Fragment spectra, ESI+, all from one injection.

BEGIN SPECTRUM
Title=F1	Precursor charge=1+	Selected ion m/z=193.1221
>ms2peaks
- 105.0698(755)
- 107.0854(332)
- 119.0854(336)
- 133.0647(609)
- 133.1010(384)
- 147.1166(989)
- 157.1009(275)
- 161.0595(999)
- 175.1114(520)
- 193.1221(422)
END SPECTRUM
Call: Composition C12H17O2+; not identified further. Retention time: 2.9 min.
Candidates for C12H16O2 [M+H]+, with the chance of each: 0.11 Senkyunolide A, CCCCC1OC(=O)C2=C1CCC=C2 | 0.89 not listed
Peaks: 193.1221: C12H17O2+ precursor | 175.1114: C12H15O+ loss of H2O | 157.1009: C12H13+ loss of 2 H2O | 147.1166: C11H15+ loss of CH2O2 | 133.0647: C9H9O+ loss of C3H8O | 119.0854: C9H11+ loss of C3H6O2 | 107.0854: C8H11+ loss of C4H6O2 | 105.0698: C8H9+ loss of C4H8O2

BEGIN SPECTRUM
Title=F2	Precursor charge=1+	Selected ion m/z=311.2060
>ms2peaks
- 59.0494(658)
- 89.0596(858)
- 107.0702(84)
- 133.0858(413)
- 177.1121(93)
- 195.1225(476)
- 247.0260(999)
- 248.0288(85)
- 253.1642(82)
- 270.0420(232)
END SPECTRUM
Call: Ion formula probably C14H31O7+. Retention time: 2.9 min.
Peaks: 253.1642: C11H25O6+ loss of C3H6O | 195.1225: C8H19O5+ | 177.1121: C8H17O4+ | 107.0702: C4H11O3+ | 89.0596: C4H9O2+ | 59.0494: C3H7O+

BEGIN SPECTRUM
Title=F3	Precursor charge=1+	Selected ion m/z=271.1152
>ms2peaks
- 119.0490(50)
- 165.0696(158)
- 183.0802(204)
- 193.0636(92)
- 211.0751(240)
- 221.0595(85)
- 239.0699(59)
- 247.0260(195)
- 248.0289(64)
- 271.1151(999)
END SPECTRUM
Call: Composition C11H20NaO6+; not identified further. Another ion of the same compound would help confirm this. Retention time: 2.9 min.

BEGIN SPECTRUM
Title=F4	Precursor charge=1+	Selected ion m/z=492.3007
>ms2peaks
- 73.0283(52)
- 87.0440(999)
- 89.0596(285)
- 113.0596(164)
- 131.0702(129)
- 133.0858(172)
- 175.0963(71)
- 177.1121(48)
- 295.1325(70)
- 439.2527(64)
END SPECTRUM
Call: [M+NH4]+ of C20H42O12; a weak lead is OCCOCCOCCOCCOCCOOCCOCCOCCOCCOCCO or something close to it. Retention time: 2.9 min.
Candidates for C20H42O12 [M+NH4]+, with the chance of each: 0.20 OCCOCCOCCOCCOCCOOCCOCCOCCOCCOCCO | 0.80 not listed
Peaks: 439.2527: C20H39O10+ loss of 2 H2O + NH3 | 177.1121: C8H17O4+ | 175.0963: C8H15O4+ | 131.0702: C6H11O3+ | 113.0596: C6H9O2+ | 89.0596: C4H9O2+ | 87.0440: C4H7O2+ | 73.0283: C3H5O2+

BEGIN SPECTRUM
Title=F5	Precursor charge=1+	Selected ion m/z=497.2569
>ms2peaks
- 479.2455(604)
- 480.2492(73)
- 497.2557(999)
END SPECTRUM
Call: [M+Na]+ of C20H42O12; a weak lead is OCCOCCOCCOCCOCCOOCCOCCOCCOCCOCCO or something close to it. Likely class: Organooxygen compounds. Another ion of the same compound would help confirm this. Retention time: 2.9 min.
Peaks: 497.2557: C20H42NaO12+ precursor | 479.2455: C20H40NaO11+ loss of H2O

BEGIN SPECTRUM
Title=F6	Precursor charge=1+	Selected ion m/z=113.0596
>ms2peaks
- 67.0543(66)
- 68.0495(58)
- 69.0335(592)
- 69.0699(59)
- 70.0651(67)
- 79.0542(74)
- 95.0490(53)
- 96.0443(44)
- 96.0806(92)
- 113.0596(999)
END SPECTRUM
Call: Precursor loses CH2O2 to 67.0543. Low-mass fragments fit 95.0490 C6H7O+, 79.0542 C6H7+, 69.0699 C5H9+, 69.0335 C4H5O+, 68.0495 C4H6N+, 67.0543 C5H7+. Retention time: 2.9 min.

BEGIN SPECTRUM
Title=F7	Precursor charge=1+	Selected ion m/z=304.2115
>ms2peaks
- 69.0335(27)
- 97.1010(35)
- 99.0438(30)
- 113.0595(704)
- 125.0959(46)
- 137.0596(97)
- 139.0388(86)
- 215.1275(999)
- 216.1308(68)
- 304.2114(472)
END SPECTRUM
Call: Likely formula C15H30NO5 ([M]+, ion C15H30NO5+). A better scan would help confirm this. Retention time: 2.9 min.
Candidates for C15H30NO5 [M]+, with the chance of each: 0.13 C[N+](C)(CCO)CCOC(=O)CCCCCCCC(=O)O (in silico) | 0.87 not listed
Peaks: 304.2114: C15H30NO5+ precursor | 215.1275: C11H19O4+ loss of C4H11NO | 139.0388: C7H7O3+ | 137.0596: C8H9O2+ | 125.0959: C8H13O+ | 113.0595: C6H9O2+

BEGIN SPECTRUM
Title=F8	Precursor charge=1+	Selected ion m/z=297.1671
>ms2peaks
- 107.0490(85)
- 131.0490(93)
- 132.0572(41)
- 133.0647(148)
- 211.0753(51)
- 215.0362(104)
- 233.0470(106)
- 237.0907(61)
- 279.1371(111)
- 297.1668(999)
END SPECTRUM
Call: Ion formula probably C14H26NaO5+. A better scan would help confirm this. Retention time: 2.9 min.

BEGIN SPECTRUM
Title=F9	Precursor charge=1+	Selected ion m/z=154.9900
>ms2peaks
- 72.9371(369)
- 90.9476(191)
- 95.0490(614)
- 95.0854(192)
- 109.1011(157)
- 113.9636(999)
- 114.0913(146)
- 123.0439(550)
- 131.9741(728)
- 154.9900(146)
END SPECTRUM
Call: Reads as iron adduct ion (FeC4H7N2O+). Retention time: 2.9 min.

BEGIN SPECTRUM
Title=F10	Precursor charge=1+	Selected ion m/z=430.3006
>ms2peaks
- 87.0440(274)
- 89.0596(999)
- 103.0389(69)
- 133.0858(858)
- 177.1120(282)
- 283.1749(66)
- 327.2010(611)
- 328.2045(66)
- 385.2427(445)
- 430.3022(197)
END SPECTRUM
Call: Ion formula probably C19H44NO9+. Retention time: 3.0 min.
Candidates for C19H40O9 [M+NH4]+, with the chance of each: 0.12 CC(C)OCCOCCOCCOCCOCCOCCOCCOCCO | 0.04 CCCOCCOCCOCCOCCOCCOCCOCCOCCO | 0.84 not listed
Peaks: 430.3022: C19H44NO9+ precursor | 385.2427: C17H37O9+ loss of C2H7N | 327.2010: C14H31O8+ | 283.1749: C12H27O7+ | 177.1120: C8H17O4+ | 103.0389: C4H7O3+ | 89.0596: C4H9O2+ | 87.0440: C4H7O2+

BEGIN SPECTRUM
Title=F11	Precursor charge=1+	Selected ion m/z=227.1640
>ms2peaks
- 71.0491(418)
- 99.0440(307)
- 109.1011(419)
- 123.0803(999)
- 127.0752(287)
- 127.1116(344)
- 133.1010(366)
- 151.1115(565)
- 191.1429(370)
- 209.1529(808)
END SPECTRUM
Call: Likely formula C13H22O3 ([M+H]+, ion C13H23O3+). Retention time: 3.0 min.
Candidates for C13H22O3 [M+H]+, with the chance of each: 0.16 6,6-dimethyl-2,5,10-undecanetrione, CC(=O)CCCC(C)(C)C(=O)CCC(C)=O | 0.84 not listed
Peaks: 209.1529: C13H21O2+ loss of H2O | 191.1429: C13H19O+ loss of 2 H2O | 151.1115: C10H15O+ loss of C3H8O2 | 127.1116: C8H15O+ | 127.0752: C7H11O2+ | 123.0803: C8H11O+ | 109.1011: C8H13+ | 99.0440: C5H7O2+ | 71.0491: C4H7O+

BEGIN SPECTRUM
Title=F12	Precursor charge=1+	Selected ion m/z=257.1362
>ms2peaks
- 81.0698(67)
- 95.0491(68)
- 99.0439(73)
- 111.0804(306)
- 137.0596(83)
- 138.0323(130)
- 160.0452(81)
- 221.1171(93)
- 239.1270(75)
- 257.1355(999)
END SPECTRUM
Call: A weak lead: MG 8:0;O, C11H22O5, [M+Na]+. Another ion of the same compound would help confirm this. Retention time: 3.0 min.
Peaks: 257.1355: C11H22NaO5+ precursor | 137.0596: C8H9O2+ | 111.0804: C7H11O+ | 99.0439: C5H7O2+ | 95.0491: C6H7O+ | 81.0698: C6H9+

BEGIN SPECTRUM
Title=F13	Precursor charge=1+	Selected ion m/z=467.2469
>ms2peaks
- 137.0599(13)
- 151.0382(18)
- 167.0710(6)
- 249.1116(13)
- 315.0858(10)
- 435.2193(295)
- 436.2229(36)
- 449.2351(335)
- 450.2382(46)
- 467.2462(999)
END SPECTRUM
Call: Ion formula probably C20H36N4NaO7+. Another ion of the same compound would help confirm this. Retention time: 3.0 min.

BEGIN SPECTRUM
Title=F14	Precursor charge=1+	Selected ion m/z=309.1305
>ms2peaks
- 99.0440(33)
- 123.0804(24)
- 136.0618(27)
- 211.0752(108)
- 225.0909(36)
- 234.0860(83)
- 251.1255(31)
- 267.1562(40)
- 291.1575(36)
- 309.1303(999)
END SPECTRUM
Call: Likely formula C14H22O6 ([M+Na]+, ion C14H22NaO6+). A better scan would help confirm this. Retention time: 3.0 min.
Candidates for C14H22O6 [M+Na]+, with the chance of each: 0.46 COc1cc(CCCO)cc(OC)c1OC(CO)CO | 0.54 not listed
Peaks: 309.1303: C14H22NaO6+ precursor | 251.1255: C12H20NaO4+ loss of C2H2O2 | 234.0860: C11H15NaO4+• | 123.0804: C8H11O+ | 99.0440: C5H7O2+

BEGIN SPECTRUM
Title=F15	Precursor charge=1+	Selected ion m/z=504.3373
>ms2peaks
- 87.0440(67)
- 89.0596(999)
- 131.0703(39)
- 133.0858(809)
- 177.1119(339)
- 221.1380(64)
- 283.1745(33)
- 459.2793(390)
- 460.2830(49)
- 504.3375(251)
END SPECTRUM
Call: Tentatively CCOCCOCCOCCOCCOCCOCCOCCOCCOCCOCCO (C22H46O11, [M+NH4]+). Retention time: 3.0 min.
Candidates for C22H46O11 [M+NH4]+, with the chance of each: 0.64 CCOCCOCCOCCOCCOCCOCCOCCOCCOCCOCCO | 0.03 OCCOCCOCCOCCOCCCCOCCOCCOCCOCCOCCO | 0.33 not listed
Peaks: 504.3375: C22H50NO11+ precursor | 459.2793: C20H43O11+ loss of C2H7N | 221.1380: C10H21O5+ | 177.1119: C8H17O4+ | 89.0596: C4H9O2+ | 87.0440: C4H7O2+

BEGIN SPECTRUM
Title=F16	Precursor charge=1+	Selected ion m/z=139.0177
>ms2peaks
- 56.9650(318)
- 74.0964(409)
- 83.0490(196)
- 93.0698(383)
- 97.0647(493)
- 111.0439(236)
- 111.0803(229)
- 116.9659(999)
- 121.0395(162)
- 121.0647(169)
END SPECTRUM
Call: Not annotated. Retention time: 3.0 min.

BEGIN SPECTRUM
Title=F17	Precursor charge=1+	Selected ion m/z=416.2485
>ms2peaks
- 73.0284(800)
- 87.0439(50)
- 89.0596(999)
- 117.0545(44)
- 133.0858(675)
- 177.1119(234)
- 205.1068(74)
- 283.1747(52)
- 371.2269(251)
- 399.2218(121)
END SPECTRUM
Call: Likely formula C17H34O10 ([M+NH4]+, ion C17H38NO10+). Retention time: 3.0 min.
Candidates for C17H34O10 [M+NH4]+, with the chance of each: 0.21 O=COCCOCCOCCOCCOCCOCCOCCOCCO (in silico) | 0.79 not listed
Peaks: 399.2218: C17H35O10+ loss of NH3 | 371.2269: C16H35O9+ loss of CH3NO | 283.1747: C12H27O7+ | 205.1068: C9H17O5+ | 177.1119: C8H17O4+ | 117.0545: C5H9O3+ | 89.0596: C4H9O2+ | 87.0439: C4H7O2+ | 73.0284: C3H5O2+

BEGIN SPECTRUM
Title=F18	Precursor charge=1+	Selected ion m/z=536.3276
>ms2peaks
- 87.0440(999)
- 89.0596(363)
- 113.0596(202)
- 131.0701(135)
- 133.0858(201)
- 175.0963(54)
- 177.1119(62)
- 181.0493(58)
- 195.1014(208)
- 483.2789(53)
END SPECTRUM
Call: Likely formula C22H46O13 ([M+NH4]+, ion C22H50NO13+). Retention time: 3.0 min.
Peaks: 483.2789: C22H43O11+ loss of 2 H2O + NH3 | 195.1014: C11H15O3+ | 181.0493: C9H9O4+ | 177.1119: C8H17O4+ | 175.0963: C8H15O4+ | 131.0701: C6H11O3+ | 113.0596: C6H9O2+ | 89.0596: C4H9O2+ | 87.0440: C4H7O2+

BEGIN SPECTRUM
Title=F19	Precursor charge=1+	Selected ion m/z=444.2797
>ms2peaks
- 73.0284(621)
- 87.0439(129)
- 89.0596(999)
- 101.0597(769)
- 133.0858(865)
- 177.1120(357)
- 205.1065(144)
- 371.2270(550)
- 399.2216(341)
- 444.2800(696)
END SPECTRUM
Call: Likely formula C19H38O10 ([M+NH4]+, ion C19H42NO10+). Retention time: 3.0 min.
Candidates for C19H38O10 [M+NH4]+, with the chance of each: 0.43 CCOC(=O)CCOCCOCCOCCOCCOCCOCCOCCO | 0.05 OCCOCCOCCOCCOCCOCCOCCOCCOCC1CO1 | 0.52 not listed
Peaks: 444.2800: C19H42NO10+ precursor | 399.2216: C17H35O10+ loss of C2H7N | 371.2270: C16H35O9+ loss of C3H7NO | 205.1065: C9H17O5+ | 177.1120: C8H17O4+ | 101.0597: C5H9O2+ | 89.0596: C4H9O2+ | 87.0439: C4H7O2+ | 73.0284: C3H5O2+

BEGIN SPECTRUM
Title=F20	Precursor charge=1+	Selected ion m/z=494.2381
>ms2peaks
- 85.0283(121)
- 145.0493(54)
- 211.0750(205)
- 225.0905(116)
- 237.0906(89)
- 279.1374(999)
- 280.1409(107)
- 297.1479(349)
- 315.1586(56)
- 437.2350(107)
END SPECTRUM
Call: Likely formula C25H32O9 ([M+NH4]+, ion C25H36NO9+). Some main peaks are unassigned, so the spectrum may be mixed. Retention time: 3.0 min.

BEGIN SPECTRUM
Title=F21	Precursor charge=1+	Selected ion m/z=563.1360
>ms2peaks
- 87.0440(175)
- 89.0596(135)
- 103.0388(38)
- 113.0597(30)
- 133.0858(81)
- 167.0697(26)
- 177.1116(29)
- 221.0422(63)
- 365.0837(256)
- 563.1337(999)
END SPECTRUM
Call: [M+Na]+ of C24H28O14; a weak lead is COc1cc(C(=O)OCC2OC(Oc3c(OC)cc(C(=O)O)cc3OC)C(O)C(O)C2O)cc(OC)c1O or something close to it. Retention time: 3.1 min.
Candidates for C24H28O14 [M+Na]+, with the chance of each: 0.40 COc1cc(C(=O)OCC2OC(Oc3c(OC)cc(C(=O)O)cc3OC)C(O)C(O)C2O)cc(OC)c1O | 0.16 COc1cc(C(=O)OCC2OC(OC(=O)c3cc(OC)c(O)c(OC)c3)C(O)C(O)C2O)cc(OC)c1O | 0.44 not listed
Peaks: 563.1337: C24H28NaO14+ precursor | 365.0837: C15H18NaO9+ | 221.0422: C9H10NaO5+ | 177.1116: C8H17O4+ | 167.0697: C9H11O3+ | 113.0597: C6H9O2+ | 103.0388: C4H7O3+ | 89.0596: C4H9O2+ | 87.0440: C4H7O2+

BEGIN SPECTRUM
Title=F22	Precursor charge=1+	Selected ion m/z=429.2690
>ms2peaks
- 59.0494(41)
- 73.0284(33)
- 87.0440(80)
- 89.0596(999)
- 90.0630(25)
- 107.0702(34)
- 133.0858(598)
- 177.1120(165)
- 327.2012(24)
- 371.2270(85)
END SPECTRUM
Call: Likely formula C19H40O10 ([M+H]+, ion C19H41O10+). Likely class: Organooxygen compounds. Retention time: 3.1 min.
Candidates for C19H40O10 [M+H]+, with the chance of each: 0.13 CC(O)COCCOCCOCCOCCOCCOCCOCCOCCO | 0.06 CC(CO)OCCOCCOCCOCCOCCOCCOCCOCCO (in silico) | 0.04 OCCCOCCOCCOCCOCCOCCOCCOCCOCCO (in silico) | 0.04 nonaethylene glycol monomethyl ether, COCCOCCOCCOCCOCCOCCOCCOCCOCCO | 0.73 not listed
Peaks: 371.2270: C16H35O9+ loss of C3H6O | 177.1120: C8H17O4+ | 89.0596: C4H9O2+ | 87.0440: C4H7O2+ | 59.0494: C3H7O+

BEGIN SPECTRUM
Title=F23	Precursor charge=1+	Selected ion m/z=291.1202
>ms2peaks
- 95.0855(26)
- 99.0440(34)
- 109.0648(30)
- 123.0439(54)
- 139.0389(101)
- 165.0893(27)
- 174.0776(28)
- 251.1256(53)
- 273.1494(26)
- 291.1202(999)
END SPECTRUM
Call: Likely formula C14H20O5 ([M+Na]+, ion C14H20NaO5+). Retention time: 3.1 min.
Peaks: 291.1202: C14H20NaO5+ precursor | 165.0893: C8H14NaO2+ | 139.0389: C7H7O3+ | 123.0439: C7H7O2+ | 109.0648: C7H9O+ | 99.0440: C5H7O2+ | 95.0855: C7H11+

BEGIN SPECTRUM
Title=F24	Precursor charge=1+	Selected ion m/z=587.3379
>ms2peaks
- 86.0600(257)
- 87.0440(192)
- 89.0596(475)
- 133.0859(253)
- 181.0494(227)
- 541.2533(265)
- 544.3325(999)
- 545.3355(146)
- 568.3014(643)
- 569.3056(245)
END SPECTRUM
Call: Precursor loses HNCO to 544.3325. Low-mass fragments fit 89.0596 C4H9O2+, 87.0440 C4H7O2+, 86.0600 C4H8NO+. Retention time: 3.1 min.

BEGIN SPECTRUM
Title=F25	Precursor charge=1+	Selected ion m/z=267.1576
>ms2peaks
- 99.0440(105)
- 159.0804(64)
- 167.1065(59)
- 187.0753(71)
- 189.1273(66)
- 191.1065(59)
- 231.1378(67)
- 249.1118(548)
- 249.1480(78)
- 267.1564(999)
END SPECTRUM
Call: Precursor loses H2O to 249.1480. Low-mass fragments fit 167.1065 C10H15O2+, 99.0440 C5H7O2+. Retention time: 3.1 min.

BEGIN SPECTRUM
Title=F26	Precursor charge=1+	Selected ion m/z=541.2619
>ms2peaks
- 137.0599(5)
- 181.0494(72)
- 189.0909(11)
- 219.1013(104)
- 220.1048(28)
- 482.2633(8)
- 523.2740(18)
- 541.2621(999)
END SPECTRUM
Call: Ion formula probably C22H46KO12+. Another ion of the same compound would help confirm this. Retention time: 3.1 min.
Peaks: 541.2621: C22H46KO12+ precursor | 219.1013: C13H15O3+ | 189.0909: C12H13O2+ | 181.0494: C9H9O4+ | 137.0599: C8H9O2+

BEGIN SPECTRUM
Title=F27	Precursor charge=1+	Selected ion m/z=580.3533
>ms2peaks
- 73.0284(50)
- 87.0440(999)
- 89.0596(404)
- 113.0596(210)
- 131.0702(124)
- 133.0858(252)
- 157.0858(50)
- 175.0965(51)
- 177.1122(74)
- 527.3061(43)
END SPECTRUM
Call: Ion formula probably C24H54NO14+. Retention time: 3.1 min.
Candidates for C24H50O14 [M+NH4]+, with the chance of each: 0.20 OCCOCCOCCOCCOCCOCCOCCOCCOCCOCCOCCOCCOO | 0.04 OCCOCCOCCOCCOCCOCCOOCCOCCOCCOCCOCCOCCO | 0.76 not listed
Peaks: 527.3061: C24H47O12+ loss of 2 H2O + NH3 | 177.1122: C8H17O4+ | 175.0965: C8H15O4+ | 157.0858: C8H13O3+ | 131.0702: C6H11O3+ | 113.0596: C6H9O2+ | 89.0596: C4H9O2+ | 87.0440: C4H7O2+ | 73.0284: C3H5O2+

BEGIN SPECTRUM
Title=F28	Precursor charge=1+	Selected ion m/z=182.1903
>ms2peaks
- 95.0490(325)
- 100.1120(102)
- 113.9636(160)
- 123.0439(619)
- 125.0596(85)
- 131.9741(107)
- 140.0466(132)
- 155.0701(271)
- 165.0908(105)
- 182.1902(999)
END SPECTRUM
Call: Ion formula probably C12H24N+. Some main peaks are unassigned, so the spectrum may be mixed. Retention time: 3.2 min.

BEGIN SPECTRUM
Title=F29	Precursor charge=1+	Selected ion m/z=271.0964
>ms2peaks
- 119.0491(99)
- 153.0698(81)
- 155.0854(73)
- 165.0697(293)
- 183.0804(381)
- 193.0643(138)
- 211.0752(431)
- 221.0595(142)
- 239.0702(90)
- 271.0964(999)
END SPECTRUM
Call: [M+H]+ of C16H14O4; a weak lead is COc1cc(C=Cc2ccc(O)c(C=O)c2)ccc1O or something close to it. Retention time: 3.2 min.
Candidates for C16H14O4 [M+H]+, with the chance of each: 0.12 COc1cc(C=Cc2ccc(O)c(C=O)c2)ccc1O | 0.05 COc1cc(C=Cc2ccc(O)cc2)cc(C=O)c1O (in silico) | 0.83 not listed
Peaks: 271.0964: C16H15O4+ precursor | 239.0702: C15H11O3+ loss of CH4O | 221.0595: C15H9O2+ loss of CH6O2 | 211.0752: C14H11O2+ loss of C2H4O2 | 193.0643: C14H9O+ loss of C2H6O3 | 183.0804: C13H11O+ loss of C3H4O3 | 165.0697: C13H9+ | 155.0854: C12H11+ | 153.0698: C12H9+ | 119.0491: C8H7O+

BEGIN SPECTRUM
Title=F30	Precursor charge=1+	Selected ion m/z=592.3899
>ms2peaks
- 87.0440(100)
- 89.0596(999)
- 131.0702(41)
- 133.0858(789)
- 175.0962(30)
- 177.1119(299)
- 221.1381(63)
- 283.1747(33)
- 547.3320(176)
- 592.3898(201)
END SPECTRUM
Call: Likely formula C26H54O13 ([M+NH4]+, ion C26H58NO13+). Likely class: Organooxygen compounds. Retention time: 3.2 min.
Candidates for C26H54O13 [M+NH4]+, with the chance of each: 0.43 CCOCCOCCOCCOCCOCCOCCOCCOCCOCCOCCOCCOCCO | 0.05 OCCOCCOCCOCCOCCOCCCCOCCOCCOCCOCCOCCOCCO | 0.52 not listed
Peaks: 592.3898: C26H58NO13+ precursor | 547.3320: C24H51O13+ loss of C2H7N | 221.1381: C10H21O5+ | 177.1119: C8H17O4+ | 131.0702: C6H11O3+ | 89.0596: C4H9O2+ | 87.0440: C4H7O2+

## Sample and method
Source given for the study: built environment
Acquired on: Q Exactive
Preparation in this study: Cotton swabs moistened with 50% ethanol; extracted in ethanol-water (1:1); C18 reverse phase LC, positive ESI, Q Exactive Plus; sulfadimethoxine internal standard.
Material: metal surface swab
Method: C18 positive ESI Q Exactive Plus
Setting: office building
Extract: 50% ethanol
Surface location: water_fountain
Title: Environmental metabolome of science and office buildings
